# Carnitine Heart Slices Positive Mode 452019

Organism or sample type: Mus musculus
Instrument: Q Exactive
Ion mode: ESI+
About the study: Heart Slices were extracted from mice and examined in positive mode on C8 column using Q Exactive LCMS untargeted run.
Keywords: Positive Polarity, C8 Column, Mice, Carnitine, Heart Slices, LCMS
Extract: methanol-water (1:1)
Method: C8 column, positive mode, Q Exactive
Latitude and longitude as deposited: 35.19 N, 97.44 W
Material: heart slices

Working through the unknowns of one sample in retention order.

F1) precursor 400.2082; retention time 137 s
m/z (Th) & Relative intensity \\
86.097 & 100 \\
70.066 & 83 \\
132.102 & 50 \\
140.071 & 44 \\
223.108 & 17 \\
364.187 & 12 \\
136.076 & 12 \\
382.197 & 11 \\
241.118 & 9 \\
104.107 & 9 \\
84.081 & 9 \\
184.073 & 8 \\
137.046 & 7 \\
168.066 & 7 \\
Low-mass fragments fit 104.107 C5H14NO+, 86.097 C5H12N+, 84.081 C5H10N+, 70.066 C4H8N+. Tentative formulas, best first: C18H30N3O7+ (97% of fragment height).

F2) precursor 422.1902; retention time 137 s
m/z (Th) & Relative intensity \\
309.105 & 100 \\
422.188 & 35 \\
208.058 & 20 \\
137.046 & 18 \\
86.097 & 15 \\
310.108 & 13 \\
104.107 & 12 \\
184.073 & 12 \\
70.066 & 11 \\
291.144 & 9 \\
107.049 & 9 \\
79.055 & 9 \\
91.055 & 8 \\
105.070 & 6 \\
Low-mass fragments fit 107.049 C7H7O+, 105.070 C8H9+, 104.107 C5H14NO+, 91.055 C7H7+, 86.097 C5H12N+, 79.055 C6H7+, 70.066 C4H8N+.

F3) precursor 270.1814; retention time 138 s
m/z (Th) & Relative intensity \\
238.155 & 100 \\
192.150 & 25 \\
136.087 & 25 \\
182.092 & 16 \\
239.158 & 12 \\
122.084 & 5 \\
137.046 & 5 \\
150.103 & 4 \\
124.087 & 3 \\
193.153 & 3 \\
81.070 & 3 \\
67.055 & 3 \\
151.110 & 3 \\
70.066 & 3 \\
Low-mass fragments fit 136.087 C7H10N3+. Tentative formulas, best first: C13H24N3O3+ (83% of fragment height).

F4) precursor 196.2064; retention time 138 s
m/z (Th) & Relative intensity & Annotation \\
196.206 & 100 & C13H26N+ (precursor) \\
114.128 & 28 & C7H16N+ (C6H10 lost) \\
83.086 & 20 & C6H11+ \\
55.055 & 10 & C4H7+ \\
91.055 & 8 &  \\
81.034 & 3 &  \\
69.070 & 2 & C5H9+ \\
115.131 & 2 &  \\
139.063 & 2 &  \\
93.070 & 2 & C7H9+ \\
135.081 & 2 &  \\
67.055 & 2 & C5H7+ \\
79.055 & 2 & C6H7+ \\
81.070 & 1 & C6H9+ \\
C13H26N+; most likely C13H25N as [M+H]+. No structure assigned.
Candidates for C13H25N [M+H]+, with the chance of each: N,N-Dicyclohexylmethylamine, CN(C1CCCCC1)C1CCCCC1 15%; none of these 85%

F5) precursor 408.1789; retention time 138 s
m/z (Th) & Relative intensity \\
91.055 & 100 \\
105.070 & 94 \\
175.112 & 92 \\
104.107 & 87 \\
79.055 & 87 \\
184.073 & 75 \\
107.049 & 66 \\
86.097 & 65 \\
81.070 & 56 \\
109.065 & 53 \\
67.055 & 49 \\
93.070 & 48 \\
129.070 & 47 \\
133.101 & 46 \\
Low-mass fragments fit 133.101 C10H13+, 129.070 C10H9+, 109.065 C7H9O+, 107.049 C7H7O+, 105.070 C8H9+, 104.107 C5H14NO+, 93.070 C7H9+, 91.055 C7H7+, 86.097 C5H12N+, 81.070 C6H9+, 79.055 C6H7+, 67.055 C5H7+. Tentative formulas, best first: C24H26NO5+ (100% of fragment height); C16H30N3O7S+ (100% of fragment height).

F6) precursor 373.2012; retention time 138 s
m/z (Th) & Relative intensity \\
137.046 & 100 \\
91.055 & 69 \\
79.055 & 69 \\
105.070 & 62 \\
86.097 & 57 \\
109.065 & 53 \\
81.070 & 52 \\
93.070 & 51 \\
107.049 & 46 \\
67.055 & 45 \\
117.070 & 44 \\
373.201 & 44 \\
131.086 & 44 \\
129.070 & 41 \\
Tentative formulas, best first: C23H25N4O+ (96% of fragment height). If right, neutral C23H24N4O, [M+H]+. If C23H25N4O+: peaks explained: 137.046 C5H5N4O+, 131.086 C10H11+, 129.070 C10H9+, 117.070 C9H9+, 109.065 C7H9O+, 107.049 C7H7O+, 105.070 C8H9+, 93.070 C7H9+, 91.055 C7H7+, 86.097 C5H12N+, 81.070 C6H9+, 79.055 C6H7+, 67.055 C5H7+.

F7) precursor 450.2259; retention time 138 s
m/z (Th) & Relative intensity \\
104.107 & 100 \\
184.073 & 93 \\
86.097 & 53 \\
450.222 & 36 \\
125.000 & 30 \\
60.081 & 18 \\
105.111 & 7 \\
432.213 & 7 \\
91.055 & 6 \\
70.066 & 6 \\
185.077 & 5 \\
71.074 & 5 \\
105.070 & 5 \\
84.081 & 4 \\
Low-mass fragments fit 104.107 C5H14NO+, 91.055 C7H7+, 86.097 C5H12N+, 70.066 C4H8N+, 60.081 C3H10N+.

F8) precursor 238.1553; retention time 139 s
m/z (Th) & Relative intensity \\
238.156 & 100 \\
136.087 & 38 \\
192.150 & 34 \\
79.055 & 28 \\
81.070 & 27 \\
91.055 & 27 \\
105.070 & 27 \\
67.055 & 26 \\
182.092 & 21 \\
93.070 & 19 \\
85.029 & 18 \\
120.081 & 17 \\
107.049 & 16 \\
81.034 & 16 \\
Neutral losses: CH2O2 to 192.150. Low-mass fragments fit 136.087 C7H10N3+, 120.081 C8H10N+, 105.070 C8H9+, 93.070 C7H9+, 91.055 C7H7+, 85.029 C4H5O2+, 81.070 C6H9+, 81.034 C5H5O+, 79.055 C6H7+, 67.055 C5H7+. Tentative formulas, best first: C12H20N3O2+ (92% of fragment height).

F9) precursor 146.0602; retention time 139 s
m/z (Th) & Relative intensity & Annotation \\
118.065 & 100 & C8H8N+ (CO lost) \\
146.060 & 30 & C9H8NO+ (precursor) \\
91.055 & 23 & C7H7+ (C2HNO lost) \\
119.069 & 10 &  \\
84.045 & 9 &  \\
84.081 & 8 &  \\
122.019 & 7 &  \\
117.070 & 6 &  \\
130.050 & 5 &  \\
105.070 & 5 &  \\
119.086 & 5 &  \\
121.966 & 3 &  \\
117.058 & 3 &  \\
129.070 & 2 &  \\
Ion formula C9H8NO+; adduct and structure open. Class: Indoles and derivatives. A better scan would help confirm this.

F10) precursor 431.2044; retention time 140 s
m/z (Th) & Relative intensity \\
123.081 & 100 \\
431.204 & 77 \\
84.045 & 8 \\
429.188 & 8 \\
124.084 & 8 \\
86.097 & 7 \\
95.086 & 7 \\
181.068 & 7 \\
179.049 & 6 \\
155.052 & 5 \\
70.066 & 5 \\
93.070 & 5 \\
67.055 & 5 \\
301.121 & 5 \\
Low-mass fragments fit 95.086 C7H11+, 93.070 C7H9+, 86.097 C5H12N+, 84.045 C4H6NO+, 70.066 C4H8N+, 67.055 C5H7+.

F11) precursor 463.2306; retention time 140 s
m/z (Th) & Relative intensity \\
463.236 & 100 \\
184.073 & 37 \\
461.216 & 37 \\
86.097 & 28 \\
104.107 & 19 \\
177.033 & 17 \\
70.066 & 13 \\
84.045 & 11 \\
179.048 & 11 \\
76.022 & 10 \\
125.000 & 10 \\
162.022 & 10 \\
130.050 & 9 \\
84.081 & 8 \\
Low-mass fragments fit 130.050 C5H8NO3+, 104.107 C5H14NO+, 86.097 C5H12N+, 84.081 C5H10N+, 84.045 C4H6NO+, 70.066 C4H8N+.

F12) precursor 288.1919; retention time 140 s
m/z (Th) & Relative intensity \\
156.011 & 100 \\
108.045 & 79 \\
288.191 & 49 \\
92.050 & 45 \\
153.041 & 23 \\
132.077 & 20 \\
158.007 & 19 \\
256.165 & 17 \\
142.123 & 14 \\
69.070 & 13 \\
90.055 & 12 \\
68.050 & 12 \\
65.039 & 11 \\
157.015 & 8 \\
Low-mass fragments fit 108.045 C6H6NO+, 92.050 C6H6N+, 90.055 C3H8NO2+, 69.070 C5H9+, 68.050 C4H6N+, 65.039 C5H5+.

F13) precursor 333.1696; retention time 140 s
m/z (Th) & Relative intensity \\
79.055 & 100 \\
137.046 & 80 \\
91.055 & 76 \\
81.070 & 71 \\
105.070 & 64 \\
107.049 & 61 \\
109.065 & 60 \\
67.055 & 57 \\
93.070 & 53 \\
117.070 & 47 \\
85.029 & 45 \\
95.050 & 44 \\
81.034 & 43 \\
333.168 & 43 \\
Low-mass fragments fit 117.070 C9H9+, 107.049 C7H7O+, 105.070 C8H9+, 95.050 C6H7O+, 93.070 C7H9+, 91.055 C7H7+, 85.029 C4H5O2+, 81.070 C6H9+, 81.034 C5H5O+, 79.055 C6H7+, 67.055 C5H7+.

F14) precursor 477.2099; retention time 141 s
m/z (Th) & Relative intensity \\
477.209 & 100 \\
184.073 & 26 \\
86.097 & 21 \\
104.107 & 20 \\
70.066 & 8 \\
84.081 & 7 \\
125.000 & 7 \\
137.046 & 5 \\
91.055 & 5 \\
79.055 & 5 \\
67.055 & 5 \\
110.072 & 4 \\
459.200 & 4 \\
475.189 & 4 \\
Neutral losses: H2O to 459.200. Low-mass fragments fit 110.072 C5H8N3+, 104.107 C5H14NO+, 91.055 C7H7+, 86.097 C5H12N+, 84.081 C5H10N+, 79.055 C6H7+, 70.066 C4H8N+, 67.055 C5H7+.

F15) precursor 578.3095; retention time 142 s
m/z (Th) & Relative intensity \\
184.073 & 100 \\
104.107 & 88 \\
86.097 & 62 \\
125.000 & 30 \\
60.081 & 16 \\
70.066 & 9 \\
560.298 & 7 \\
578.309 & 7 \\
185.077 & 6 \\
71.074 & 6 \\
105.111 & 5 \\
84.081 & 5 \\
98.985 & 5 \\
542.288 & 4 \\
Tentative formulas, best first: C27H49NO10P+ (85% of fragment height). If right, neutral C27H48NO10P, [M+H]+. If C27H49NO10P+: fragments: 560.298 C27H47NO9P+, 542.288 C27H45NO8P+, 125.000 C2H6O4P+, 104.107 C5H14NO+, 98.985 H4O4P+, 86.097 C5H12N+, 84.081 C5H10N+, 70.066 C4H8N+, 60.081 C3H10N+.

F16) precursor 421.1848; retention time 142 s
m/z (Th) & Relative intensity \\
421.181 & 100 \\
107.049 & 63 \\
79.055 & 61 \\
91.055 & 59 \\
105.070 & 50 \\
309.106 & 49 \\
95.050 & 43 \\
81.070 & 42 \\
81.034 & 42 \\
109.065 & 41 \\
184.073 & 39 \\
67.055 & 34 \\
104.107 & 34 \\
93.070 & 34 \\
Low-mass fragments fit 109.065 C7H9O+, 107.049 C7H7O+, 105.070 C8H9+, 104.107 C5H14NO+, 95.050 C6H7O+, 93.070 C7H9+, 91.055 C7H7+, 81.070 C6H9+, 81.034 C5H5O+, 79.055 C6H7+, 67.055 C5H7+.

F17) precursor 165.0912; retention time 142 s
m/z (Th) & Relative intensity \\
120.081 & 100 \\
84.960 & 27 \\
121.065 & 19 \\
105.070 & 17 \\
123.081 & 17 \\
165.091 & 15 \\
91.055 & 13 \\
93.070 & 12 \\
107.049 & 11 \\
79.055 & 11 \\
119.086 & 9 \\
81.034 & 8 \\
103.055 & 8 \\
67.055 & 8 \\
Neutral losses: C2H2O to 123.081, C2H4O2 to 105.070. Low-mass fragments fit 120.081 C8H10N+, 119.086 C9H11+, 107.049 C7H7O+, 105.070 C8H9+, 103.055 C8H7+, 93.070 C7H9+, 91.055 C7H7+, 81.034 C5H5O+, 79.055 C6H7+, 67.055 C5H7+.

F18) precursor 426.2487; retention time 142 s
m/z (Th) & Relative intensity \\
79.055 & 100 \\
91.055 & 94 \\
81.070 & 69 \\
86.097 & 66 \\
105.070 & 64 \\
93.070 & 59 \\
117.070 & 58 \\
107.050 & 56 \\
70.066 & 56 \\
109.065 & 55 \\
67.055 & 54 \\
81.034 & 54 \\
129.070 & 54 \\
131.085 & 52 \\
Tentative formulas, best first: C22H36NO7+ (100% of fragment height). If C22H36NO7+: assigned ions: 131.085 C10H11+, 129.070 C10H9+, 117.070 C9H9+, 109.065 C7H9O+, 107.050 C7H7O+, 105.070 C8H9+, 93.070 C7H9+, 91.055 C7H7+, 81.070 C6H9+, 81.034 C5H5O+, 79.055 C6H7+, 67.055 C5H7+.

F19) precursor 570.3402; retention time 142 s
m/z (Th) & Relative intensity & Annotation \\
184.073 & 100 &  \\
104.107 & 72 & C5H14NO+ \\
86.097 & 47 & C5H12N+ \\
125.000 & 28 & C2H6O4P+ \\
60.081 & 14 & C3H10N+ \\
570.339 & 8 & C26H53NO10P+ (precursor) \\
552.330 & 7 & C26H51NO9P+ (H2O lost) \\
412.209 & 6 & C17H35NO8P+ \\
534.319 & 6 & C26H49NO8P+ (2 H2O lost) \\
452.240 & 5 & C20H39NO8P+ \\
185.077 & 5 &  \\
71.074 & 5 &  \\
98.984 & 3 &  \\
105.111 & 3 &  \\
Tentatively the lipid LPC 18:1;O3 (C26H52NO10P, [M+H]+). A better scan would help confirm this.

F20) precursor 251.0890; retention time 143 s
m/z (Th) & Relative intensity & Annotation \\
251.089 & 100 & C11H16NaO5+ (precursor) \\
91.055 & 19 & C7H7+ \\
79.055 & 17 & C6H7+ \\
81.070 & 15 & C6H9+ \\
105.070 & 15 & C8H9+ \\
67.055 & 14 & C5H7+ \\
131.086 & 12 & C10H11+ \\
129.070 & 12 & C10H9+ \\
249.109 & 12 &  \\
117.070 & 11 & C9H9+ \\
107.049 & 11 & C7H7O+ \\
81.034 & 11 & C5H5O+ \\
93.070 & 10 & C7H9+ \\
59.050 & 10 & C3H7O+ \\
C11H16NaO5+; most likely C11H16O5 as [M+Na]+. No structure assigned. This ion alone may not settle the call.

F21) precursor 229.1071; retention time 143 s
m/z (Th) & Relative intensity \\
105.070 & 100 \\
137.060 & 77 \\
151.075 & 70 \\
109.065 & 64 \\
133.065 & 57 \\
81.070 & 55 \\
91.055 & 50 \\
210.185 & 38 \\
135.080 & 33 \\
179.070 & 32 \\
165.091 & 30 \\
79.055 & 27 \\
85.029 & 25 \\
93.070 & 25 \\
Neutral losses: CH2O2 + H2O to 165.091. Low-mass fragments fit 109.065 C7H9O+, 105.070 C8H9+, 93.070 C7H9+, 91.055 C7H7+, 85.029 C4H5O2+, 81.070 C6H9+, 79.055 C6H7+.

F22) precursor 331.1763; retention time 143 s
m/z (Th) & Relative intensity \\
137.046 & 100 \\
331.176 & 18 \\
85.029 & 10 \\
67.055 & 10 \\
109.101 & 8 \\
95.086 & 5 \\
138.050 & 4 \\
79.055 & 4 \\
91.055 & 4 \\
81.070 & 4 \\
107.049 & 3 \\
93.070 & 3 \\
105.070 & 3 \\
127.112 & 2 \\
Tentative formulas, best first: C17H23N4O3+ (96% of fragment height). If right, neutral C17H22N4O3, [M+H]+. If C17H23N4O3+: peaks explained: 137.046 C5H5N4O+, 109.101 C8H13+, 95.086 C7H11+, 91.055 C7H7+, 85.029 C4H5O2+, 79.055 C6H7+, 67.055 C5H7+.

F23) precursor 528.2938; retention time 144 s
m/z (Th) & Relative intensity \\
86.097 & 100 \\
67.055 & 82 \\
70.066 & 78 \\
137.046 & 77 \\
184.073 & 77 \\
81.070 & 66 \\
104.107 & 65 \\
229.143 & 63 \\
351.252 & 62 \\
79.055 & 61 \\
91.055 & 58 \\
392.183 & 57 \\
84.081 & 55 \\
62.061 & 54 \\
Low-mass fragments fit 104.107 C5H14NO+, 91.055 C7H7+, 86.097 C5H12N+, 84.081 C5H10N+, 81.070 C6H9+, 79.055 C6H7+, 70.066 C4H8N+, 67.055 C5H7+, 62.061 C2H8NO+.

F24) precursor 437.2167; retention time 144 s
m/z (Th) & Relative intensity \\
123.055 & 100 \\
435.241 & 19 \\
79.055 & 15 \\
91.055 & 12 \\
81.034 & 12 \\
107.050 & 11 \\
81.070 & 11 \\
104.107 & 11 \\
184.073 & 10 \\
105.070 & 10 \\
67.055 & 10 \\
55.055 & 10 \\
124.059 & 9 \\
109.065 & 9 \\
Tentative composition C23H33O8+. This ion alone may not settle the call. Some main peaks are unassigned, so the spectrum may be mixed.

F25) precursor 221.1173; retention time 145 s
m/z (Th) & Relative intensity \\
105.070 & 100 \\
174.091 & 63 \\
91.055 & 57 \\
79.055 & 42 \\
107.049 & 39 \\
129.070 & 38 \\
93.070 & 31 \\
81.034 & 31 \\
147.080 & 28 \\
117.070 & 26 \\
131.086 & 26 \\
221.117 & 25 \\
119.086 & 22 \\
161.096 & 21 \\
Neutral losses: C2H4O2 to 161.096. Low-mass fragments fit 131.086 C10H11+, 129.070 C10H9+, 119.086 C9H11+, 117.070 C9H9+, 107.049 C7H7O+, 105.070 C8H9+, 93.070 C7H9+, 91.055 C7H7+, 81.034 C5H5O+, 79.055 C6H7+.

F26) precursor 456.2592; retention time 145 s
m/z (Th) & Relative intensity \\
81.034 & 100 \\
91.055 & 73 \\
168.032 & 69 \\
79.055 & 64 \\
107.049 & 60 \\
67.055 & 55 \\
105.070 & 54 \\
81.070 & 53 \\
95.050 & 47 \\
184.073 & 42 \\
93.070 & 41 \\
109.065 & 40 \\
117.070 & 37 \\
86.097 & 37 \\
Low-mass fragments fit 117.070 C9H9+, 107.049 C7H7O+, 105.070 C8H9+, 95.050 C6H7O+, 93.070 C7H9+, 91.055 C7H7+, 86.097 C5H12N+, 81.070 C6H9+, 81.034 C5H5O+, 79.055 C6H7+, 67.055 C5H7+.

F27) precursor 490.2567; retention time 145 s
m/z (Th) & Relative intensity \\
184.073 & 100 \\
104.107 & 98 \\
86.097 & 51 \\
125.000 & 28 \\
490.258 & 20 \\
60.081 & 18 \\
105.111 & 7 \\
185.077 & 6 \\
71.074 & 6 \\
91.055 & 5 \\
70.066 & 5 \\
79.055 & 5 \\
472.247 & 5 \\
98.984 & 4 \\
Low-mass fragments fit 104.107 C5H14NO+, 91.055 C7H7+, 86.097 C5H12N+, 60.081 C3H10N+.

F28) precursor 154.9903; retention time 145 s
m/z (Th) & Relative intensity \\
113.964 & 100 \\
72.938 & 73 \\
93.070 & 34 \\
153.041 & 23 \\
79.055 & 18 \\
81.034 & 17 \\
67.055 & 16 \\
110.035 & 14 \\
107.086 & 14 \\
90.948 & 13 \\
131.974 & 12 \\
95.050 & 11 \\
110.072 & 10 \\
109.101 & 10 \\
Likely iron adduct ion: FeC4H7N2O+.

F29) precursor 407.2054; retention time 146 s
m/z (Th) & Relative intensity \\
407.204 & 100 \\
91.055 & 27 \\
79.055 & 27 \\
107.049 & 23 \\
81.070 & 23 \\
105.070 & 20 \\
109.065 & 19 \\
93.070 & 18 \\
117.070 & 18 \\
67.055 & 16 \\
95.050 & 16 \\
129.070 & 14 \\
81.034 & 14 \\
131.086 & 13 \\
Low-mass fragments fit 131.086 C10H11+, 129.070 C10H9+, 117.070 C9H9+, 109.065 C7H9O+, 107.049 C7H7O+, 105.070 C8H9+, 95.050 C6H7O+, 93.070 C7H9+, 91.055 C7H7+, 81.070 C6H9+, 81.034 C5H5O+, 79.055 C6H7+, 67.055 C5H7+.
